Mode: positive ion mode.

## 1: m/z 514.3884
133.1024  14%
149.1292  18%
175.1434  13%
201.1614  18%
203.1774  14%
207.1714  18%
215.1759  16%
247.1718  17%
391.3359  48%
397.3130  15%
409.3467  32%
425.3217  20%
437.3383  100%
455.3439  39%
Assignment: Ion formula probably C32H52NO4+. Estimated probability 0.81. tR 7.3 min.
Chance of each structure for C32H48O4 [M+NH4]+: 21% 3-Acetoxy-11-ursen-28,13-olide, CC(=O)OC1CCC2(C)C(CCC3(C)C2C=CC24OC(=O)C5(CCC(C)C(C)C52)CCC34C)C1(C)C; 9% Ananosic acid b, C=C1CC2C(=CCC3C(C)(C)C(OC(C)=O)CCC23C)C2(C)CCC(C(C)CCC=C(C)C(=O)O)C12; 4% CC(=O)OC1CCC2(C)C3CC4C(C)=C(C(C)CCC=C(C)C(=O)O)CCC4(C)C3=CCC2C1(C)C; 66% other
Peak formulas, by exact mass: 133.1024: C10H13+; 391.3359: C29H43+; 397.3130: C27H41O2+; 409.3467: C29H45O+; 425.3217: C32H41+ (H11NO4 lost); 437.3383: C30H45O2+ (C2H7NO2 lost)

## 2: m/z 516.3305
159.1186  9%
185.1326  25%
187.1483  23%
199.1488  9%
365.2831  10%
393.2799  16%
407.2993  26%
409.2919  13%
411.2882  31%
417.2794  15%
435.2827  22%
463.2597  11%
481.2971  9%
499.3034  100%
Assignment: Ion formula probably C30H46NO6+. Estimated probability 0.57. tR 6.9 min.
Peak formulas, by exact mass: 185.1326: C14H17+; 187.1483: C14H19+; 199.1488: C15H19+; 365.2831: C26H37O+; 393.2799: C27H37O2+; 409.2919: C24H41O5+; 411.2882: C27H39O3+; 417.2794: C29H37O2+ (CH9NO4 lost); 481.2971: C30H41O5+ (H2O + NH3 lost); 499.3034: C30H43O6+ (NH3 lost)

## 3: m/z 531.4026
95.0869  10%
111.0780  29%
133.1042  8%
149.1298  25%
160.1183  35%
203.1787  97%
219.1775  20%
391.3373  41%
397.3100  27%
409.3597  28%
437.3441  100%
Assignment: Ion formula probably C33H55O5+. Estimated probability 0.85. tR 7.4 min.
Chance of each structure for C33H54O5 [M+H]+: 27% CC1(C)CCC2(C(=O)OCCCO)CCC3(C)C(=CCC4C5(C)CC(O)C(O)C(C)(C)C5CCC43C)C2C1; 11% CCOCOC(=O)C12CCC(C)C(C)C1C1=CCC3C4(C)CC(O)CC(C)(CO)C4CCC3(C)C1(C)CC2; 4% CCOCOC(=O)C12CCC(C)C(C)C1C1=CCC3C4(C)CCC(O)C(C)(CO)C4CCC3(C)C1(C)CC2; 3% COCCOC(=O)C12CCC(C)(C)CC1C1=CCC3C4(C)CCC(O)C(C)(CO)C4CCC3(C)C1(C)CC2; 55% other
Peak formulas, by exact mass: 203.1787: C15H23+; 397.3100: C27H41O2+; 437.3441: C30H45O2+ (C3H10O3 lost)

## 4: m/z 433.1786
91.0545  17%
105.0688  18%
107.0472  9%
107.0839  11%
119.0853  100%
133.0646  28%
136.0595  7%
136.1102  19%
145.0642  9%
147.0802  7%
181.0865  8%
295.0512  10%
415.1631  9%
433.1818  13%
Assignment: Fragments with one fitting formula: 119.0853 C9H11+, 91.0545 C7H7+. tR 6.8 min.

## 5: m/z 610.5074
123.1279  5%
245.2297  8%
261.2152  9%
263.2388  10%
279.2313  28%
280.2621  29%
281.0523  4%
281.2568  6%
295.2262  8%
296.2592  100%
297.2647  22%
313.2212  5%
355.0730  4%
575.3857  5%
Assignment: Ion formula probably C36H68NO6+. Estimated probability 0.78. tR 7.1 min.
Peak formulas, by exact mass: 263.2388: C18H31O+; 279.2313: C18H31O2+; 280.2621: C18H34NO+; 295.2262: C18H31O3+; 296.2592: C18H34NO2+

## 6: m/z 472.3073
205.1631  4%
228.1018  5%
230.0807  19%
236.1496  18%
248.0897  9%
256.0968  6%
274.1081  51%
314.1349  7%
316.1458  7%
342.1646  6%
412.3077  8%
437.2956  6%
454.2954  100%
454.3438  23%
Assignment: Ion formula probably C28H42NO5+. Estimated probability 0.88. tR 7.5 min.
Chance of each structure: 30% Oxysporidinone, CCC(C)CC(C)C=C(C)C1OC(c2c(O)c(C3(O)CCC(=O)CC3O)cn(C)c2=O)CCC1C as [M+H-H2O]+; 30% 4,6'-anhydrooxysporidinone, CCC(C)CC(C)C=C(C)C1OC(c2c3c(cn(C)c2=O)C2(O)CCC(=O)CC2O3)CCC1C as [M+H]+; 40% other
Peak formulas, by exact mass: 228.1018: C14H14NO2+; 230.0807: C13H12NO3+; 236.1496: C10H22NO5+; 256.0968: C15H14NO3+; 274.1081: C15H16NO4+; 454.2954: C28H40NO4+ (H2O lost)

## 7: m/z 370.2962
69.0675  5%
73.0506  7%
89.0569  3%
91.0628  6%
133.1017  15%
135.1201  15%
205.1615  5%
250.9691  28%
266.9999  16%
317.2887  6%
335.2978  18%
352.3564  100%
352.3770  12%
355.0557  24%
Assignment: Ion formula probably C21H40NO4+. The call may need more than this one scan. Some main peaks are unassigned, so the spectrum may be mixed. tR 7.4 min.

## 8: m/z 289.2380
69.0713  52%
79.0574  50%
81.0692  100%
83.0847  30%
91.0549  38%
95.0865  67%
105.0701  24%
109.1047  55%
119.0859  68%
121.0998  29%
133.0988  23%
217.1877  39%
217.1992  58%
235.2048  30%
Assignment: Precursor loses 3 H2O to 235.2048. Fragments with one fitting formula: 83.0847 C6H11+. Ranked ion formulas (unconfirmed): C16H33O4+ (48% of fragment height). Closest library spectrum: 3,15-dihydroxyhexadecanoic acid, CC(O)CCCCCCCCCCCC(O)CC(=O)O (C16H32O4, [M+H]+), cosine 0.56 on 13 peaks; too weak to name it. tR 6.7 min.

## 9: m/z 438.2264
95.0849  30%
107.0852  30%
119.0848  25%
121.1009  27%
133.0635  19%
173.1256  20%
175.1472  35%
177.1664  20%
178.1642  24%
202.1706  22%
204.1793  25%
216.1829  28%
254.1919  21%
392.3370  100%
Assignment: Fragments with one fitting formula: 121.1009 C9H13+, 107.0852 C8H11+. tR 7.3 min.

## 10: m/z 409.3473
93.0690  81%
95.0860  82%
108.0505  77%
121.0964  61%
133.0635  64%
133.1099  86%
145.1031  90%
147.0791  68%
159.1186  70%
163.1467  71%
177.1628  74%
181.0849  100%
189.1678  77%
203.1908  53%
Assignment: Ion formula probably C29H45O+. Possibly formed in the source. tR 7.3 min.

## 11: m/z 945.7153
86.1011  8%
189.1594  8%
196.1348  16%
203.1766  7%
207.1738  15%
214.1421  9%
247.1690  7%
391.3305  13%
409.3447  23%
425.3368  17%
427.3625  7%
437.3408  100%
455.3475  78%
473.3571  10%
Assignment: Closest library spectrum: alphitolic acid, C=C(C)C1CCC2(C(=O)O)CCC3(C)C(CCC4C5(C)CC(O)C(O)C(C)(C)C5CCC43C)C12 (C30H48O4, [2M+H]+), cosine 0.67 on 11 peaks; too weak to name it. tR 7.3 min.

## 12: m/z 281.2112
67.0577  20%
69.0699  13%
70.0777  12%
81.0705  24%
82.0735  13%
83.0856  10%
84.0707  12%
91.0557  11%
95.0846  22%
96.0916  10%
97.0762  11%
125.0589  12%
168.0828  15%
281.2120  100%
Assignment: Ion formula C17H29O3+; adduct and structure open. tR 7.2 min.

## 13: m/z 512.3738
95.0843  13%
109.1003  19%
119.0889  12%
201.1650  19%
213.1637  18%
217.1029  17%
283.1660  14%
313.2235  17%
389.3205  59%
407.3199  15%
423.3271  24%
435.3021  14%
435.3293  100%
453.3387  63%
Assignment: Ion formula probably C32H50NO4+. Estimated probability 0.68. tR 7.0 min.
Peak formulas, by exact mass: 109.1003: C8H13+; 201.1650: C15H21+; 213.1637: C16H21+; 389.3205: C29H41+; 407.3199: C28H41NO+•; 423.3271: C29H43O2+ (C3H7NO2 lost); 453.3387: C30H45O3+ (C2H5NO lost)

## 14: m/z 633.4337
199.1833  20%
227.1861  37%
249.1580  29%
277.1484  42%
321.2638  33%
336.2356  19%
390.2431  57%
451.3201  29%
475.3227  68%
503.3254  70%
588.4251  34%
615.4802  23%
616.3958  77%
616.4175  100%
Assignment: Ion formula probably C33H57N6O6+. This ion alone may not settle the call. Estimated probability 0.83. tR 6.7 min.
Peak formulas, by exact mass: 227.1861: C11H23N4O+; 390.2431: C23H34O5+•

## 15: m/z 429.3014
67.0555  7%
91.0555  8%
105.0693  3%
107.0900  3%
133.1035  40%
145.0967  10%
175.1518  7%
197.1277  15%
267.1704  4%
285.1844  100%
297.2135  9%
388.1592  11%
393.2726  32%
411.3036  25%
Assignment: Fragments with one fitting formula: 145.0967 C6H13N2O2+, 91.0555 C7H7+. tR 7.5 min.

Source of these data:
Source given for the study: unidentified soil organisms
Mass spectrometer: TripleTOF 5600
Study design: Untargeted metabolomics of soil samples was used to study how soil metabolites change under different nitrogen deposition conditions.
Method: positive mode, TripleTOF 5600
Material: soil
Dataset: Nitrogen deposition soil samples
Repository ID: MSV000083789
